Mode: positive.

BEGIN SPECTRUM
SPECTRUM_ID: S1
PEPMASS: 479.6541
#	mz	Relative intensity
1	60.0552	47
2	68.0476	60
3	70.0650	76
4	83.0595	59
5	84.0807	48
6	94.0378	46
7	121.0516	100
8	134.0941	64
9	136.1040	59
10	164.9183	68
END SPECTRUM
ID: Reads as inorganic or metal-containing ion. This scan alone may not settle the call. (p = 0.78). tR 64 s.

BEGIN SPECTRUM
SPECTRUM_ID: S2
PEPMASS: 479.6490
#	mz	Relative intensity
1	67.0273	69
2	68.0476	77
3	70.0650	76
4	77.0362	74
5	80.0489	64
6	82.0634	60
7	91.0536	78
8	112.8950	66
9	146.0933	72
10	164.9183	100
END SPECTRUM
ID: Small ions: 70.0650 C4H8N+. Commonly read as 70.0650 (proline immonium), though other structures fit. tR 65 s.

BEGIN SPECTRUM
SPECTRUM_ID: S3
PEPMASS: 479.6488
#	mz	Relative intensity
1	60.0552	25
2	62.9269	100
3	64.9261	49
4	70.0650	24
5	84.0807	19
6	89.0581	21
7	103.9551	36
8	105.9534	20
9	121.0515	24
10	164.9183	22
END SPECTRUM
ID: Reads as inorganic or metal-containing ion. This scan alone may not settle the call. (p = 0.78). tR 62 s.

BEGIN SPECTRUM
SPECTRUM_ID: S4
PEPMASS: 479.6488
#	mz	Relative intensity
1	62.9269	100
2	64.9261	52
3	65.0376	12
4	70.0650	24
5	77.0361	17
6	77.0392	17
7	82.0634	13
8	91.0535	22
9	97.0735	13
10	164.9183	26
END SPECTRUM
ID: Reads as inorganic or metal-containing ion. This scan alone may not settle the call. (p = 0.78). tR 62 s.

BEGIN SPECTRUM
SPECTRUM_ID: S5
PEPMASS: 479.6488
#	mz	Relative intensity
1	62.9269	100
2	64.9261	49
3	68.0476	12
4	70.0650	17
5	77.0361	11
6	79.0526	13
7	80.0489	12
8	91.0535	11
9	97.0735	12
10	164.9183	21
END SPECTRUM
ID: Reads as inorganic or metal-containing ion. This scan alone may not settle the call. (p = 0.78). tR 63 s.

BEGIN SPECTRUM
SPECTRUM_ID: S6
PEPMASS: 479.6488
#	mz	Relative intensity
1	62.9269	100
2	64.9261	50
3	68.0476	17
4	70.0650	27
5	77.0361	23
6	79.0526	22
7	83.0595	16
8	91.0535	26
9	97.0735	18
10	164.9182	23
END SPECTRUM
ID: Reads as inorganic or metal-containing ion. This scan alone may not settle the call. (p = 0.78). tR 62 s.

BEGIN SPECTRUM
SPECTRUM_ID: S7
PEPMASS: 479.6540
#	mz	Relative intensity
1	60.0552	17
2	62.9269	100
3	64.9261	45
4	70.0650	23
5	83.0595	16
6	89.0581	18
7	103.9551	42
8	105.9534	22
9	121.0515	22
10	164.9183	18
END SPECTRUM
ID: Reads as inorganic or metal-containing ion. This scan alone may not settle the call. (p = 0.78). tR 63 s.

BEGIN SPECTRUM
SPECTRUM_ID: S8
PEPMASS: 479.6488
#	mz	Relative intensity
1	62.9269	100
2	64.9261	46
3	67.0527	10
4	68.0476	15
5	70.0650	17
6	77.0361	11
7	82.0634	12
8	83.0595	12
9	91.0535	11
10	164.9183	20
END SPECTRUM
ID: Reads as inorganic or metal-containing ion. This scan alone may not settle the call. (p = 0.78). tR 63 s.

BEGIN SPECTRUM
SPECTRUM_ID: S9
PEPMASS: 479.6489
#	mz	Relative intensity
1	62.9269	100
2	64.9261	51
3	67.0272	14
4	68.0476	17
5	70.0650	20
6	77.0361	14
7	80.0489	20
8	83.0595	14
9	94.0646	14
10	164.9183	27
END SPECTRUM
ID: Reads as inorganic or metal-containing ion. This scan alone may not settle the call. (p = 0.78). tR 64 s.

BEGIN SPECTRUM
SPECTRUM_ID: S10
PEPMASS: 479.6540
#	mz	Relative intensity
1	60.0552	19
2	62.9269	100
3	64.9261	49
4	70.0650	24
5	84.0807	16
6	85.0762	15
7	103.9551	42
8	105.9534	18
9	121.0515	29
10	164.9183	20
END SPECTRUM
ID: Reads as inorganic or metal-containing ion. This scan alone may not settle the call. (p = 0.78). tR 63 s.

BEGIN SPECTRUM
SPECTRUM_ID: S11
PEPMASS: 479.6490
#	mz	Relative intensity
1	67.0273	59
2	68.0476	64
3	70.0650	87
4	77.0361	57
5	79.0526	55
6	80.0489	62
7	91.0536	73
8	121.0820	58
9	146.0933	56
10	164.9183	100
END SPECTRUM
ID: Reads as inorganic or metal-containing ion. This scan alone may not settle the call. (p = 0.78). tR 65 s.

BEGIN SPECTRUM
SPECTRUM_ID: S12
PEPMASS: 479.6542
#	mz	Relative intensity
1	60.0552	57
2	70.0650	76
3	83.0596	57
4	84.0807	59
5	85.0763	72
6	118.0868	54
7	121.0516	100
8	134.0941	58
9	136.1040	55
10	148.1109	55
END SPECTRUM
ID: Small ions: 118.0868 C5H12NO2+, 85.0763 C4H9N2+, 84.0807 C5H10N+, 70.0650 C4H8N+. Commonly read as 84.0807 (lysine or pipecolate immonium), 70.0650 (proline immonium), though other structures fit. tR 65 s.

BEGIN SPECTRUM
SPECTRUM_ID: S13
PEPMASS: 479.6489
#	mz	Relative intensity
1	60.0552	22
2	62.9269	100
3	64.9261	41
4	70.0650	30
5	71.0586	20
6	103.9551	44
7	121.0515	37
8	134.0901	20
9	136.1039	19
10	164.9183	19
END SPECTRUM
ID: Reads as inorganic or metal-containing ion. This scan alone may not settle the call. (p = 0.78). tR 64 s.

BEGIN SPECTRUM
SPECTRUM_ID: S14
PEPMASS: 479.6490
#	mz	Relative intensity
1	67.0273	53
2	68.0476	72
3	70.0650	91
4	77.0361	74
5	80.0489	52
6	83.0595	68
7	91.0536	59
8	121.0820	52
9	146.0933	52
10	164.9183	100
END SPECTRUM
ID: Reads as inorganic or metal-containing ion. This scan alone may not settle the call. (p = 0.78). tR 64 s.

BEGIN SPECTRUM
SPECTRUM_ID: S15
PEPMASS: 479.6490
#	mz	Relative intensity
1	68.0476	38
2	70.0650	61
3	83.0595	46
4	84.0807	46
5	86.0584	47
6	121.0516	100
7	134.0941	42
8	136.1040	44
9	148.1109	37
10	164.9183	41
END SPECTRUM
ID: Reads as inorganic or metal-containing ion. This scan alone may not settle the call. (p = 0.78). tR 65 s.

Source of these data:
Organism listed for the study: Water
Material: drinking water passive sampler extract
Method: in-house method, reversed-phase LC-HRMS
